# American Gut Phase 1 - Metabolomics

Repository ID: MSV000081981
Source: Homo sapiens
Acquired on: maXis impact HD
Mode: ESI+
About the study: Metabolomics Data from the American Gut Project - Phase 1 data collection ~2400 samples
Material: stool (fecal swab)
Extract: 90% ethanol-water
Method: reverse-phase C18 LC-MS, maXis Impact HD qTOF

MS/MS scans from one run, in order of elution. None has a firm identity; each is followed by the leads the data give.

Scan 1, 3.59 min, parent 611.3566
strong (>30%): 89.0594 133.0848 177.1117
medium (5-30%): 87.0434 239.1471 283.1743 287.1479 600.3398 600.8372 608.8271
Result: Small ions: 89.0594 C4H9O2+, 87.0434 C4H7O2+. Possible markers: 89.0594 (polyethylene glycol unit).

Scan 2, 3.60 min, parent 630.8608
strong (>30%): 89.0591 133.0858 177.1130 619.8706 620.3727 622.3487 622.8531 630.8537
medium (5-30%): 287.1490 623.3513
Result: Small ions: 133.0858 C6H13O3+, 89.0591 C4H9O2+. Possible markers: 133.0858 (polyethylene glycol unit), 89.0591 (polyethylene glycol unit).

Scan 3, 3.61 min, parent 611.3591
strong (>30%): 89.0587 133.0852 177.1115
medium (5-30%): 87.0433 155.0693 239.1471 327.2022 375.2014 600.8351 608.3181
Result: Small ions: 89.0587 C4H9O2+, 87.0433 C4H7O2+. Possible markers: 89.0587 (polyethylene glycol unit).

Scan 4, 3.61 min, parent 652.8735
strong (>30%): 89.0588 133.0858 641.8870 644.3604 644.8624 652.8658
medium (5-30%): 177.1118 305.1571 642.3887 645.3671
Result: Small ions: 89.0588 C4H9O2+. Possible markers: 89.0588 (polyethylene glycol unit).

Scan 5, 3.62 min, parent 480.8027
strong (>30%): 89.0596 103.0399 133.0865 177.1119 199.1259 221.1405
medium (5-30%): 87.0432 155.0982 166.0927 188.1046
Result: Small ions: 133.0865 C6H13O3+, 89.0596 C4H9O2+, 87.0432 C4H7O2+. Possible markers: 133.0865 (polyethylene glycol unit), 89.0596 (polyethylene glycol unit).

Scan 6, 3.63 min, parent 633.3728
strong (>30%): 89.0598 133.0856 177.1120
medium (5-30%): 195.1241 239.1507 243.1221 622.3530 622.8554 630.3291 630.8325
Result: Tentative composition C28H57O15+. This scan alone may not settle the call. (p = 0.52).
Peak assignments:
m/z 89.0598 C4H9O2+
m/z 133.0856 C6H13O3+
m/z 243.1221 C12H19O5+
Possible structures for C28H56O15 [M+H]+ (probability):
COC(=O)CCOCCOCCOCCOCCOCCOCCOCCOCCOCCOCCOCCOCCO: 29%
something else: 71%

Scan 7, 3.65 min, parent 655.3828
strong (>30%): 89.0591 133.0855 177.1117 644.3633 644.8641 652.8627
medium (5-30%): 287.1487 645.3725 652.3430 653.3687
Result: Small ions: 89.0591 C4H9O2+. Possible markers: 89.0591 (polyethylene glycol unit).

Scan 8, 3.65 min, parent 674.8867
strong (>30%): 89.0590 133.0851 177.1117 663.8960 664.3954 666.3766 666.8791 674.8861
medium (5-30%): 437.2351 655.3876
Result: Small ions: 89.0590 C4H9O2+. Possible markers: 89.0590 (polyethylene glycol unit).

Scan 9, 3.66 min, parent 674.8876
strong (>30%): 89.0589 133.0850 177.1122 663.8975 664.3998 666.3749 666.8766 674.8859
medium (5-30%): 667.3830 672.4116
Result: Small ions: 89.0589 C4H9O2+. Possible markers: 89.0589 (polyethylene glycol unit).

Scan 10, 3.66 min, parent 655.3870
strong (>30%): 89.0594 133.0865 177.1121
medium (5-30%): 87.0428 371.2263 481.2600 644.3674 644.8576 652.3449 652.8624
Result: Small ions: 133.0865 C6H13O3+, 89.0594 C4H9O2+. Possible markers: 133.0865 (polyethylene glycol unit), 89.0594 (polyethylene glycol unit).

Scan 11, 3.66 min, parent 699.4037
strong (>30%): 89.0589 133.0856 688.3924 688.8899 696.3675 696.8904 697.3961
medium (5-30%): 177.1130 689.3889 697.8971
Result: Small ions: 89.0589 C4H9O2+. Possible markers: 89.0589 (polyethylene glycol unit).

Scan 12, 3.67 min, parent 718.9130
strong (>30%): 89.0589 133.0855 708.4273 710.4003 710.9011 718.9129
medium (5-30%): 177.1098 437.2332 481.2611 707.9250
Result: Small ions: 89.0589 C4H9O2+. Possible markers: 89.0589 (polyethylene glycol unit).

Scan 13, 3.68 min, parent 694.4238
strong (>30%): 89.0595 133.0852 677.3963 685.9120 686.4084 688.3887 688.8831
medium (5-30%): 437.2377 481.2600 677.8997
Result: Neutral losses: NH3 to 677.3963. Small ions: 89.0595 C4H9O2+. Possible markers: 89.0595 (polyethylene glycol unit).

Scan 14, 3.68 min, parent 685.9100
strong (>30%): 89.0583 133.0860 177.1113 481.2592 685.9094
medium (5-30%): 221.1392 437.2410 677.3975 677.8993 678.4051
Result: Small ions: 133.0860 C6H13O3+. Possible markers: 133.0860 (polyethylene glycol unit).

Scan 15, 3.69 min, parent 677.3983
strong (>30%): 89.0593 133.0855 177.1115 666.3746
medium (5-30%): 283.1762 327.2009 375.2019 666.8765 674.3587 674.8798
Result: Small ions: 89.0593 C4H9O2+. Possible markers: 89.0593 (polyethylene glycol unit).

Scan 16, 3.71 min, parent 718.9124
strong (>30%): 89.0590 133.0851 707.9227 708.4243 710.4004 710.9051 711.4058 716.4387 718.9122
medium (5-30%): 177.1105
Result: Small ions: 89.0590 C4H9O2+. Possible markers: 89.0590 (polyethylene glycol unit).

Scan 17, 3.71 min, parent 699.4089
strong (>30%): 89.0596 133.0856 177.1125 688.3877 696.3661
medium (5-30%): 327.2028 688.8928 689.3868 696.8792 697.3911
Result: Small ions: 89.0596 C4H9O2+. Possible markers: 89.0596 (polyethylene glycol unit).

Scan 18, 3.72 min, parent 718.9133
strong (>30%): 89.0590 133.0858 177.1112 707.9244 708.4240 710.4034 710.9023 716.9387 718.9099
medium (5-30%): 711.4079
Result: Small ions: 89.0590 C4H9O2+. Possible markers: 89.0590 (polyethylene glycol unit).

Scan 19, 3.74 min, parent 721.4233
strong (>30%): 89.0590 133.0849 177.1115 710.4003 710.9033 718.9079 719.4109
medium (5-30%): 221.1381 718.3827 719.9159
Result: Small ions: 89.0590 C4H9O2+. Possible markers: 89.0590 (polyethylene glycol unit).

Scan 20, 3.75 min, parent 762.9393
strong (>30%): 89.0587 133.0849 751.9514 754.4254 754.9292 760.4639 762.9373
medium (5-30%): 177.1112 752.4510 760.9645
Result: Small ions: 89.0587 C4H9O2+. Possible markers: 89.0587 (polyethylene glycol unit).

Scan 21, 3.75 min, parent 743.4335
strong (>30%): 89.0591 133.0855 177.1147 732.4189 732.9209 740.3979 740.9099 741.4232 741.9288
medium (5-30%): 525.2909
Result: Small ions: 89.0591 C4H9O2+. Possible markers: 89.0591 (polyethylene glycol unit).

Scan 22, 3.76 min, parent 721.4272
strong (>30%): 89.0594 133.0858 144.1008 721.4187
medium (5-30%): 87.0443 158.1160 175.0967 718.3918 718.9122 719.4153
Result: Small ions: 89.0594 C4H9O2+, 87.0443 C4H7O2+. Possible markers: 89.0594 (polyethylene glycol unit).

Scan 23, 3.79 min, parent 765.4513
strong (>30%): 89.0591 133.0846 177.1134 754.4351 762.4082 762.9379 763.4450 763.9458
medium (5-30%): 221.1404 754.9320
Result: Small ions: 89.0591 C4H9O2+. Possible markers: 89.0591 (polyethylene glycol unit).

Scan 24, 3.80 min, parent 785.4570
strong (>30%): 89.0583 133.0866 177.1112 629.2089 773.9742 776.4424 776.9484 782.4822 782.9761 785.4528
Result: Small ions: 133.0866 C6H13O3+. Possible markers: 133.0866 (polyethylene glycol unit).

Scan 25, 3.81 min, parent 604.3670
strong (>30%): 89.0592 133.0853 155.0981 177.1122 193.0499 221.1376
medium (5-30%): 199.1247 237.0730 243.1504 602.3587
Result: Tentative composition C30H54NO11+. This scan alone may not settle the call. (p = 0.83).
Peak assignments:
m/z 89.0592 C4H9O2+
m/z 133.0853 C6H13O3+
m/z 193.0499 C10H9O4+
m/z 221.1376 C10H21O5+

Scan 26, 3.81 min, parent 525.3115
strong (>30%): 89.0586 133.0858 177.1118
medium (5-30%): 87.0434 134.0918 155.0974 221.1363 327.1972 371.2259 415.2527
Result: Small ions: 89.0586 C4H9O2+, 87.0434 C4H7O2+. Possible markers: 89.0586 (polyethylene glycol unit).

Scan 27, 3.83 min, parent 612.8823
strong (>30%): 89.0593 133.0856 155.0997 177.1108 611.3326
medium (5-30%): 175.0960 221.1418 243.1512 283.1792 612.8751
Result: Small ions: 89.0593 C4H9O2+. Possible markers: 89.0593 (polyethylene glycol unit).

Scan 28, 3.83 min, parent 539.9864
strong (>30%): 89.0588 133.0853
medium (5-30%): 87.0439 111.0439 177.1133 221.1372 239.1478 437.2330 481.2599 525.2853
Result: Small ions: 89.0588 C4H9O2+, 87.0439 C4H7O2+. Possible markers: 89.0588 (polyethylene glycol unit).

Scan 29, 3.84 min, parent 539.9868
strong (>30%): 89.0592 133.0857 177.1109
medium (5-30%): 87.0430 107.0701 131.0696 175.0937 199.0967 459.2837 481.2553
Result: Small ions: 107.0701 C4H11O3+, 89.0592 C4H9O2+, 87.0430 C4H7O2+. Possible markers: 89.0592 (polyethylene glycol unit).

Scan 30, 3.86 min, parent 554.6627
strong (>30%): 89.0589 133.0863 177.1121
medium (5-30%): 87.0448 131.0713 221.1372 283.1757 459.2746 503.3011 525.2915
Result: Small ions: 133.0863 C6H13O3+, 89.0589 C4H9O2+, 87.0448 C4H7O2+. Possible markers: 133.0863 (polyethylene glycol unit), 89.0589 (polyethylene glycol unit).
